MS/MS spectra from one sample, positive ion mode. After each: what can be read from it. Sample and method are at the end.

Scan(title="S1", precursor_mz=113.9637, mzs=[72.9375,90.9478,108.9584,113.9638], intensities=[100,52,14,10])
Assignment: Probably not a sample metabolite as such: iron adduct ion, FeC2H4NO+. tR 31 s.

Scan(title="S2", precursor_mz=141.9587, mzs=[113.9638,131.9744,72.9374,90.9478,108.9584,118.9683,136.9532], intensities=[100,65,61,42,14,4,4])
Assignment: Reads as inorganic or metal-containing ion. tR 32 s.

Scan(title="S3", precursor_mz=307.2628, charge_state="1+", mzs=[81.0701,95.0856,109.1014,123.1169,307.2625,93.0701,261.2208,107.0855,121.1014,243.2113,135.1171,79.0544,137.1329,131.0857], intensities=[100,85,53,30,28,16,15,14,14,13,12,12,8,7], assignment=["C6H9+","C7H11+","C8H13+ (C12H22O2 lost)","C9H15+ (C11H20O2 lost)","C20H35O2+ precursor","C7H9+","C18H29O+ (C2H6O lost)","C8H11+","","C18H27+ (C2H8O2 lost)","C10H15+ (C10H20O2 lost)","C6H7+","C10H17+ (C10H18O2 lost)","C10H11+ (C10H24O2 lost)"])
Assignment: Ion C20H35O2+, likely [M+H]+ of C20H34O2; structure open. Likely class: Fatty Acyls. tR 38 s.

Scan(title="S4", precursor_mz=183.0653, charge_state="1+", mzs=[132.9589,95.0492,123.0441,155.9750,137.0599,183.0654,113.9637,109.0649,165.0548,101.0234,141.0548,173.0121,177.9566,111.0441], intensities=[100,97,93,92,86,80,74,64,63,62,60,49,49,47], assignment=["","C6H7O+ (C3H4O3 lost)","C7H7O2+ (C2H4O2 lost)","","C8H9O2+ (CH2O2 lost)","C9H11O4+ precursor","","C7H9O+ (C2H2O3 lost)","C9H9O3+ (H2O lost)","C4H5O3+ (C5H6O lost)","C7H9O3+ (C2H2O lost)","","","C6H7O2+ (C3H4O2 lost)"])
Assignment: The ion is C9H11O4+. tR 38 s.

Scan(title="S5", precursor_mz=117.0546, mzs=[71.0495,99.0442,117.0548,73.0288,81.0338,115.0544,76.9334,94.9437,72.9375,90.9480,112.9544,71.9296,91.0543,108.9584], intensities=[100,90,44,24,15,8,8,7,7,7,4,4,3,3], assignment=["C4H7O+ (CH2O2 lost)","C5H7O2+ (H2O lost)","C5H9O3+ precursor","C3H5O2+ (C2H4O lost)","C5H5O+ (2 H2O lost)","","","","","","","","",""])
Assignment: Ion C5H9O3+, likely [M+H]+ of C5H8O3; structure open. tR 43 s.

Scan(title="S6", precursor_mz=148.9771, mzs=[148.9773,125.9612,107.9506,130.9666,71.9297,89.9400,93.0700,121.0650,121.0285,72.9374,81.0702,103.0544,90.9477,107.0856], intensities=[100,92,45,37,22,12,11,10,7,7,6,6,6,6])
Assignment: Probably not a sample metabolite as such: iron adduct ion, FeC2H7NO3+. tR 44 s.

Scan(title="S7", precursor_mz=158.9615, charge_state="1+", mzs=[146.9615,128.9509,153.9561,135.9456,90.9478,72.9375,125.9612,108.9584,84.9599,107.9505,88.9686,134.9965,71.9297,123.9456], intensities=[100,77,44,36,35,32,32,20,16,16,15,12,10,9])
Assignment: Reads as inorganic or metal-containing ion. tR 45 s.

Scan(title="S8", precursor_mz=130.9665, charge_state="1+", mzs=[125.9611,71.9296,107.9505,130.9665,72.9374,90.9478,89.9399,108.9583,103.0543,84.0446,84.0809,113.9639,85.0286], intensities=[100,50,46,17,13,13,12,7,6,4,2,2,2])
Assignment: Reads as inorganic or metal-containing ion. tR 45 s.

Scan(title="S9", precursor_mz=115.0390, mzs=[115.0391,87.0442,87.0079,92.9482,97.0286,74.9378,90.9478,72.9375,91.9483,88.9685,73.9379,110.9586,108.9584,109.9590], intensities=[100,60,17,8,8,8,7,6,5,5,4,4,4,3], assignment=["C5H7O3+ precursor","C4H7O2+ (CO lost)","C3H3O3+ (C2H4 lost)","","C5H5O2+ (H2O lost)","","","","","","","","",""])
Assignment: Ion C5H7O3+, likely [M+H]+ of C5H6O3; structure open. A better scan would help confirm this. tR 45 s.
Ranked candidates for C5H6O3 [M+H]+: 4-hydroxy-2,3-dihydropyran-6-one, O=C1C=C(O)CCO1 (0.08) | 2,3-dihydro-1,4-dioxepin-5-one, O=C1C=COCCO1 (0.04) | CC1=C(O)C(=O)CO1 (0.04) | other (0.84)

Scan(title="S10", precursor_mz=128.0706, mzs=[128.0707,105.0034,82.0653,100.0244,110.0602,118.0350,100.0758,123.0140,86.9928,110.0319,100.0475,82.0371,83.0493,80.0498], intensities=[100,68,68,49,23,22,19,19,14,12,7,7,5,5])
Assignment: The ion is C6H10NO2+. tR 46 s.

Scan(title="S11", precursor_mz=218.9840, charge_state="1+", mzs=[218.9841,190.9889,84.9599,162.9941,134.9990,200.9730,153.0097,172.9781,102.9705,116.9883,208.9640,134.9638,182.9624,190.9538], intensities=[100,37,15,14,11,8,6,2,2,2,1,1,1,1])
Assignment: Probably not a sample metabolite as such: calcium adduct ion, CaC8H5NO4+. tR 48 s.

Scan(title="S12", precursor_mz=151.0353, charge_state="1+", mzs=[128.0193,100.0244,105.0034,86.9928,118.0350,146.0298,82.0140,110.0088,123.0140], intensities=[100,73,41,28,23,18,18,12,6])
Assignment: Probably not a sample metabolite as such: magnesium adduct ion, MgC5H7N2O2+. tR 49 s.

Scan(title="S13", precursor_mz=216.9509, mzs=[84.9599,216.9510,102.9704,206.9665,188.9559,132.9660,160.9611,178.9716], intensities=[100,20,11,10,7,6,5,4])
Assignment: Reads as inorganic or metal-containing ion. tR 49 s.

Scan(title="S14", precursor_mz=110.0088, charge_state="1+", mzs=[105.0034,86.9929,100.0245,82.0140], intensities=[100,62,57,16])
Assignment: Probably not a sample metabolite as such: magnesium adduct ion, MgC3H4NO2+. tR 56 s.

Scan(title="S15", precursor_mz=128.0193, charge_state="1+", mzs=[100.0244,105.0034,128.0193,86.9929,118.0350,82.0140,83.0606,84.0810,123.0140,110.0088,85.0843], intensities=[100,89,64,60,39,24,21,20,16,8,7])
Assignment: Probably not a sample metabolite as such: magnesium adduct ion, MgC3H6NO3+. tR 57 s.

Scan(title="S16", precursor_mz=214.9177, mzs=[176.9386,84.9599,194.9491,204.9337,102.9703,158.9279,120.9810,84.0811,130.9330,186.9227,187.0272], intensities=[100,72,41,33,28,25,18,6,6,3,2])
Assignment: Reads as inorganic or metal-containing ion. tR 57 s.

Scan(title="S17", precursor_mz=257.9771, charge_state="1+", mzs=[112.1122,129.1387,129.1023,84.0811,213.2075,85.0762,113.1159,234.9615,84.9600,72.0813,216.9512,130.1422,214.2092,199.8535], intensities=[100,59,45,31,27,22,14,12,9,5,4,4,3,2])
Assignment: Reads as inorganic or metal-containing ion. A better scan would help confirm this. tR 57 s.

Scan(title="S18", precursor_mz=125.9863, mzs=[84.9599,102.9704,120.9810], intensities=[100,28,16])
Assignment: Probably not a sample metabolite as such: calcium adduct ion, CaC3H4NO2+. tR 61 s.

Scan(title="S19", precursor_mz=176.0109, charge_state="1+", mzs=[132.0211,176.0111,112.0759,70.0655,114.0554,130.0865,100.0758,158.0799], intensities=[100,32,12,7,6,3,2,2], assignment=["C6H7KN+ (CO2 lost)","C7H7KNO2+ precursor","","","","","",""])
Assignment: Tentative composition C7H7KNO2+. Another ion of the same compound would help confirm this. tR 71 s.

Scan(title="S20", precursor_mz=229.1549, mzs=[229.1550,142.0865,70.0655,124.0759,114.0551,170.0814,114.0917,116.0710,72.0815], intensities=[100,27,18,3,3,2,1,1,1], assignment=["C11H21N2O3+ precursor","C7H12NO2+ (C4H9NO lost)","C4H8N+ (C7H13NO3 lost)","C7H10NO+ (C4H11NO2 lost)","C5H8NO2+ (C6H13NO lost)","C8H12NO3+ (C3H9N lost)","C6H12NO+ (C5H9NO2 lost)","",""])
Assignment: [M]+ of C11H21N2O3; best candidate, uncertain: Tmap, CC(C(=O)N1CCCC1C(=O)[O-])[N+](C)(C)C. tR 74 s.
Ranked candidates for C11H20N2O3 [M]+: Tmap, CC(C(=O)N1CCCC1C(=O)[O-])[N+](C)(C)C (0.69) | other (0.31)

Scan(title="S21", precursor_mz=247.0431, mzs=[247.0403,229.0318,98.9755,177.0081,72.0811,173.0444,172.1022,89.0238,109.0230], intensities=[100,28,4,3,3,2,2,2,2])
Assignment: Neutral losses: H2O to 229.0318. Low-mass fragments fit 89.0238 C3H5O3+. tR 78 s.

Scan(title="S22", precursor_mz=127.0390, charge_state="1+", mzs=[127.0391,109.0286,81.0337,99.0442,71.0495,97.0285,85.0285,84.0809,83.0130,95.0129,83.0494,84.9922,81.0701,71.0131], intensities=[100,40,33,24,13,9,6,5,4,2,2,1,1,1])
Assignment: Neutral losses: H2O to 109.0286, CO to 99.0442, CH2O to 97.0285, CH2O2 to 81.0337. Low-mass fragments fit 109.0286 C6H5O2+, 99.0442 C5H7O2+, 97.0285 C5H5O2+, 95.0129 C5H3O2+, 85.0285 C4H5O2+, 83.0130 C4H3O2+, 81.0337 C5H5O+, 71.0495 C4H7O+. tR 80 s.

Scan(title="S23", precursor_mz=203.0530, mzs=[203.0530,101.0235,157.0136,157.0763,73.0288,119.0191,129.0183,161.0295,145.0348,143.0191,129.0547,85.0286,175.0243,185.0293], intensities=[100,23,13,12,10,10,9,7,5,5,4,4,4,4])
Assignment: Low-mass fragments fit 157.0763 C10H9N2+, 157.0136 C6H5O5+, 73.0288 C3H5O2+. tR 81 s.

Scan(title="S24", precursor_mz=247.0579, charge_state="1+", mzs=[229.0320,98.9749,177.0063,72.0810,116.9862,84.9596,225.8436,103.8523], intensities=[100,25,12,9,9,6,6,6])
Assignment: Tentative composition C11H12NaO5+. Another ion of the same compound would help confirm this. tR 83 s.

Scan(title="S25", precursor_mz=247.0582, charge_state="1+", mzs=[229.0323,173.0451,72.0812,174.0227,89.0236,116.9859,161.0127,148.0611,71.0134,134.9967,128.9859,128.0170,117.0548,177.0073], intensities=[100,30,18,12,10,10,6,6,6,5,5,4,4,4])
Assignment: Low-mass fragments fit 89.0236 C3H5O3+, 72.0812 C4H10N+, 71.0134 C3H3O2+. tR 92 s.

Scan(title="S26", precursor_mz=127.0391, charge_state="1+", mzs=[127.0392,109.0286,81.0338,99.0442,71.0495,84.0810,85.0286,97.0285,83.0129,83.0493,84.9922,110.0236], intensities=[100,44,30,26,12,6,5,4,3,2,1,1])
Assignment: Neutral losses: H2O to 109.0286, CO to 99.0442, C2H2O to 85.0286, CH2O2 to 81.0338. Low-mass fragments fit 109.0286 C6H5O2+, 99.0442 C5H7O2+, 97.0285 C5H5O2+, 85.0286 C4H5O2+, 83.0129 C4H3O2+, 81.0338 C5H5O+, 71.0495 C4H7O+. tR 97 s.

Scan(title="S27", precursor_mz=203.0536, charge_state="1+", mzs=[203.0529,101.0235,157.0135,129.0184,73.0288,157.0764,175.0241,129.0549,71.0131,83.0130,130.0655,111.0081,112.1124,85.0285], intensities=[100,81,58,38,29,22,18,15,9,6,6,5,5,4], assignment=["C6H12NaO6+ precursor","C4H5O3+ (C2H7NaO3 lost)","","C5H5O4+ (CH7NaO2 lost)","C3H5O2+ (C3H7NaO4 lost)","","","C6H9O3+ (H3NaO3 lost)","C3H3O2+ (C3H9NaO4 lost)","C4H3O2+ (C2H9NaO4 lost)","","C5H3O3+ (CH9NaO3 lost)","","C4H5O2+ (C2H7NaO4 lost)"])
Assignment: Tentative composition C6H12NaO6+. A better scan would help confirm this. tR 100 s.

Scan(title="S28", precursor_mz=449.0909, charge_state="1+", mzs=[449.0893,243.0479,229.0323,375.0539,389.0688,431.0789,285.0581,287.0746,212.0293,299.0739,225.0367,226.0452,357.0433,227.0513], intensities=[100,14,12,9,8,5,3,3,2,2,2,2,1,1], assignment=["C15H22NaO14+ precursor","C8H12NaO7+","C7H10NaO7+","C12H16NaO12+ (C3H6O2 lost)","C13H18NaO12+ (C2H4O2 lost)","C15H20NaO13+ (H2O lost)","C10H14NaO8+ (C5H8O6 lost)","C10H16NaO8+ (C5H6O6 lost)","","C11H16NaO8+ (C4H6O6 lost)","C8H10NaO6+","","C12H14NaO11+ (C3H8O3 lost)",""])
Assignment: Tentative composition C15H22NaO14+. tR 109 s.

Scan(title="S29", precursor_mz=176.0920, charge_state="1+", mzs=[84.0446,130.0865,130.0501,85.0286,131.0341,176.0921,159.0656,102.0551], intensities=[100,35,31,6,6,5,3,3], assignment=["C4H6NO+ (C3H8O3 lost)","C6H12NO2+ (CH2O2 lost)","C5H8NO3+ (C2H6O lost)","C4H5O2+ (C3H9NO2 lost)","C5H7O4+ (C2H7N lost)","C7H14NO4+ precursor","",""])
Assignment: [M+H]+ of C7H13NO4, probably Poly(gamma-ethyl L-glutamate), CCOC(=O)CCC(N)C(=O)O. Likely class: Carboxylic acids and derivatives. tR 113 s.
Ranked candidates for C7H13NO4 [M+H]+: Poly(gamma-ethyl L-glutamate), CCOC(=O)CCC(N)C(=O)O (0.77) | other (0.23)

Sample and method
Species named by the depositors: Solanum lycopersicum
Acquired on: Q Exactive
Sample metadata: method: Scherzo column, positive ESI, Q Exactive; extract: methanol-water (1:1)
Title: Tomato Endophyte Positive Mode
